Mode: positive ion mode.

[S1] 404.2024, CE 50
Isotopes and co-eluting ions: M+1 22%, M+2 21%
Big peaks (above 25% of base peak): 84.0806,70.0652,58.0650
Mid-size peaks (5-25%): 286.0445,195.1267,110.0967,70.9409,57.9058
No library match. Candidate ion formulas, none certain: C17H30N3O8+ 0.30; C23H28F2NO3+ 0.15. Small ions: 110.0967 C7H12N+, 84.0806 C5H10N+, 70.0652 C4H8N+, 58.0650 C3H8N+. Observed at 759 s.

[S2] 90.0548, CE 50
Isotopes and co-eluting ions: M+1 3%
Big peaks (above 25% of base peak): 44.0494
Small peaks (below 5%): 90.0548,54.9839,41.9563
C3H8NO2+; most likely C3H7NO2 as [M+H]+. No structure assigned. (p = 0.76). Observed at 760 s.
Chance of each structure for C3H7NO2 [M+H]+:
  Alanine, CC(N)C(=O)O: 34%
  something else: 66%
Fragment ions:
  90.0548 C3H8NO2+ precursor
  44.0494 C2H6N+ (loss of CH2O2)

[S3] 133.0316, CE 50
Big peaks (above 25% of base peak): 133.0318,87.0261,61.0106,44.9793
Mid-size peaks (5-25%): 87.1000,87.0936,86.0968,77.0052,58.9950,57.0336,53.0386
C5H9O2S+; most likely C5H8O2S as [M+H]+. No structure assigned. (p = 0.73) The spectrum may be mixed. Observed at 759 s.
Chance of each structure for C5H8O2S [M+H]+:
  3-methylsulfanyloxolan-2-one, CSC1CCOC1=O: 19%
  something else: 81%
Fragment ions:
  133.0318 C5H9O2S+ precursor
  87.0261 C4H7S+ (loss of CH2O2)
  77.0052 C2H5OS+ (loss of C3H4O)
  61.0106 C2H5S+ (loss of C3H4O2)
  58.9950 C2H3S+ (loss of C3H6O2)
  57.0336 C3H5O+ (loss of C2H4OS)
  53.0386 C4H5+ (loss of CH4O2S)
  44.9793 CHS+ (loss of C4H8O2)

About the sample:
Organism or sample type: Escherichia coli
MS platform: Thermo Orbitrap Exploris 240
Strain: clinical isolate
Material: culture supernatant
Dose: 4x MIC
Time: 4 h
Title: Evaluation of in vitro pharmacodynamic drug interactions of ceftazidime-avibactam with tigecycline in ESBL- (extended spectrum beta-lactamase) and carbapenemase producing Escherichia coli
